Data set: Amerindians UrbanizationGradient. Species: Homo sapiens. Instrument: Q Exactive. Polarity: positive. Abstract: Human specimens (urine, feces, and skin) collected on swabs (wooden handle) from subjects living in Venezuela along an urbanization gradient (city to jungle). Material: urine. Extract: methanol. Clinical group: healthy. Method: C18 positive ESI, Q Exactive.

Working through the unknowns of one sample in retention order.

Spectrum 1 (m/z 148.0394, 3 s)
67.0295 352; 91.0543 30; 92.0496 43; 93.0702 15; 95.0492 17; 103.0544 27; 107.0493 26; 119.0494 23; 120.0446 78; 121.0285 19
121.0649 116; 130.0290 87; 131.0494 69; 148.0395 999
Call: Composition C8H6NO2+; not identified further.

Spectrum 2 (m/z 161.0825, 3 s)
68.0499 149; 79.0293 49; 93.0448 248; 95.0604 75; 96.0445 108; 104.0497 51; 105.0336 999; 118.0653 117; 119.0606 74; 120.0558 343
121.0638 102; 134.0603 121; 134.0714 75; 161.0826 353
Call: Best ion formula, uncertain: C8H9N4+.

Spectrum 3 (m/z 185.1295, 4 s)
55.0548 43 "C4H7+"; 69.0703 57 "C5H9+"; 81.0701 48 "C6H9+"; 83.0858 142 "C6H11+"; 98.0602 55 "C5H8NO+ (loss of C4H9NO)"; 100.0758 62 "C5H10NO+ (loss of C4H7NO)"; 109.0650 81 "C7H9O+ (loss of C2H8N2O)"; 125.0601 50 "C7H9O2+ (loss of C2H8N2)"; 125.1075 240 "C7H13N2+ (loss of C2H4O2)"; 126.0915 999 "C7H12NO+ (loss of C2H5NO)"
143.1182 123 "C7H15N2O+ (loss of C2H2O)"; 153.0548 53; 170.0576 115; 185.1289 206 "C9H17N2O2+ (precursor)"
Call: Ion C9H17N2O2+, likely [M+H]+ of C9H16N2O2; structure open.
Structure candidates for C9H16N2O2 [M+H]+, most likely first: N-[3-(2-oxopyrrolidin-1-yl)propyl]acetamide, CC(=O)NCCCN1CCCC1=O: 0.36; not listed: 0.64

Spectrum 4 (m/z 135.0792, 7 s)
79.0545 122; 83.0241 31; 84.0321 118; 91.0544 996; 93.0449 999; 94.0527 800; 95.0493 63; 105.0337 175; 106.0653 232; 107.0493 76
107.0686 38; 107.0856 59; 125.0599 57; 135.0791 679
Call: Low-mass fragments fit 107.0856 C8H11+, 107.0493 C7H7O+, 106.0653 C7H8N+, 95.0493 C6H7O+, 93.0449 C5H5N2+, 91.0544 C7H7+, 79.0545 C6H7+.

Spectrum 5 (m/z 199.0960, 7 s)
69.0703 217 "C5H9+"; 74.0968 595; 93.0701 191 "C7H9+"; 95.0493 376 "C6H7O+"; 100.0761 175; 107.0857 188 "C8H11+ (loss of C2H4O4)"; 123.0439 204 "C7H7O2+ (loss of C3H8O2)"; 135.0807 314 "C9H11O+ (loss of CH2O2 + H2O)"; 139.0756 164 "C8H11O2+ (loss of C2H4O2)"; 140.0470 999 "C7H8O3+•"
153.0912 266 "C9H13O2+ (loss of CH2O2)"; 155.0706 253 "C8H11O3+ (loss of C2H4O)"; 163.0756 174 "C10H11O2+ (loss of 2 H2O)"; 181.0859 210 "C10H13O3+ (loss of H2O)"
Call: Ion C10H15O4+, likely [M+H]+ of C10H14O4; structure open.

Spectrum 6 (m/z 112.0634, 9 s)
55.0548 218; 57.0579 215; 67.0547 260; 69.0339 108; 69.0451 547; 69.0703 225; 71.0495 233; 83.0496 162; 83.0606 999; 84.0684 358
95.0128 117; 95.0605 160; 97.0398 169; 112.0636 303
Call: Losses from the precursor: CO to 84.0684. Low-mass fragments fit 97.0398 C4H5N2O+, 95.0605 C5H7N2+, 83.0606 C4H7N2+, 83.0496 C5H7O+, 71.0495 C4H7O+, 69.0451 C3H5N2+, 69.0339 C4H5O+, 67.0547 C5H7+, 55.0548 C4H7+.

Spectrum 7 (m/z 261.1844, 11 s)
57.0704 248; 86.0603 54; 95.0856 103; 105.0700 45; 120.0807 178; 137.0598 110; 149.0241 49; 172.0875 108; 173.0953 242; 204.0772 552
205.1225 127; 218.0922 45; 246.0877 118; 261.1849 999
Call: Losses from the precursor: C4H8 to 205.1225. Low-mass fragments fit 105.0700 C8H9+, 95.0856 C7H11+, 57.0704 C4H9+.

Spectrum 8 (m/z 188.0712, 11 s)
55.0185 119 "C3H3O+"; 72.0812 98; 76.0396 53; 91.0541 73 "C7H7+ (loss of C4H3NO2)"; 105.0699 59 "C8H9+ (loss of C3HNO2)"; 129.0548 96; 130.0653 999 "C9H8N+ (loss of C2H2O2)"; 144.1018 129; 145.0652 50 "C10H9O+ (loss of HNCO)"; 145.1014 50
146.0600 63 "C9H8NO+ (loss of C2H2O)"; 149.0600 31; 162.0550 123 "C9H8NO2+ (loss of C2H2)"; 172.0759 169
Call: Best ion formula, uncertain: C11H10NO2+.

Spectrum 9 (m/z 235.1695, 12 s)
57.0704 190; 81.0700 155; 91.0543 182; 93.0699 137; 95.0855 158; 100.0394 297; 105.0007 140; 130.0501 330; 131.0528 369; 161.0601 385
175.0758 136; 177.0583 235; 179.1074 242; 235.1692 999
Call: Ion C15H23O2+, likely [M+H]+ of C15H22O2; structure open.

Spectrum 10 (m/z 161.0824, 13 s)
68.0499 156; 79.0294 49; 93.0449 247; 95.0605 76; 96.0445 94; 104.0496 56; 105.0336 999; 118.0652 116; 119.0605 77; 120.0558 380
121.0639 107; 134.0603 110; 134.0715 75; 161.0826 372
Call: Best ion formula, uncertain: C8H9N4+.

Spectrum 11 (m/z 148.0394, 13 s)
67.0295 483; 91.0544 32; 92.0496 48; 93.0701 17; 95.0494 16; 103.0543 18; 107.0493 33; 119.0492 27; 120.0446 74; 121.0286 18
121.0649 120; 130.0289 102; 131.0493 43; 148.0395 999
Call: Composition C8H6NO2+; not identified further.

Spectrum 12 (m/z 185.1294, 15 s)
69.0703 56 "C5H9+"; 81.0702 45 "C6H9+"; 83.0858 128 "C6H11+"; 98.0602 55 "C5H8NO+ (loss of C4H9NO)"; 100.0758 71 "C5H10NO+ (loss of C4H7NO)"; 109.0649 89 "C7H9O+ (loss of C2H8N2O)"; 121.1014 42; 125.0599 39; 125.1075 257 "C7H13N2+ (loss of C2H4O2)"; 126.0915 999 "C7H12NO+ (loss of C2H5NO)"
143.1181 136 "C7H15N2O+ (loss of C2H2O)"; 153.0549 63; 170.0576 127; 185.1288 204 "C9H17N2O2+ (precursor)"
Call: Ion C9H17N2O2+, likely [M+H]+ of C9H16N2O2; structure open.
Structure candidates for C9H16N2O2 [M+H]+, most likely first: N-[3-(2-oxopyrrolidin-1-yl)propyl]acetamide, CC(=O)NCCCN1CCCC1=O: 0.36; not listed: 0.64

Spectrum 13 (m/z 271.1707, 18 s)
57.0705 330 "C4H9+"; 81.0702 353 "C6H9+"; 95.0856 309 "C7H11+"; 107.0856 268 "C8H11+"; 121.0285 290 "C7H5O2+"; 130.0502 352; 133.0650 801 "C9H9O+"; 157.0652 701 "C11H9O+"; 159.0806 584 "C11H11O+"; 197.0962 351 "C14H13O+ (loss of C4H10O)"
225.0913 368; 253.1595 999 "C18H21O+ (loss of H2O)"; 254.0813 529; 271.1709 431 "C18H23O2+ (precursor)"
Call: Tentatively Estrone, CC12CCC3c4ccc(O)cc4CCC3C1CCC2=O or a related isomer (C18H22O2, [M+H]+).
Structure candidates for C18H22O2 [M+H]+, most likely first: Estrone, CC12CCC3c4ccc(O)cc4CCC3C1CCC2=O: 0.30; not listed: 0.70

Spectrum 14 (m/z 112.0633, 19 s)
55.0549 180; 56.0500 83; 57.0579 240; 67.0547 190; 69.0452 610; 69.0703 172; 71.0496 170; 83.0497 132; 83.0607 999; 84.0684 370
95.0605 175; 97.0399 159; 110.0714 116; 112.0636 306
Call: Losses from the precursor: CO to 84.0684. Low-mass fragments fit 97.0399 C4H5N2O+, 95.0605 C5H7N2+, 83.0607 C4H7N2+, 83.0497 C5H7O+, 71.0496 C4H7O+, 69.0452 C3H5N2+, 67.0547 C5H7+, 56.0500 C3H6N+, 55.0549 C4H7+.

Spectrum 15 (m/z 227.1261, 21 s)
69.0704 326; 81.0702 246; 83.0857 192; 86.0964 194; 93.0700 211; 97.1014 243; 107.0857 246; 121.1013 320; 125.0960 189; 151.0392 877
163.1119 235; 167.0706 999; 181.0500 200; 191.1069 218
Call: Low-mass fragments fit 121.1013 C9H13+, 107.0857 C8H11+, 97.1014 C7H13+, 93.0700 C7H9+, 86.0964 C5H12N+, 83.0857 C6H11+, 69.0704 C5H9+.
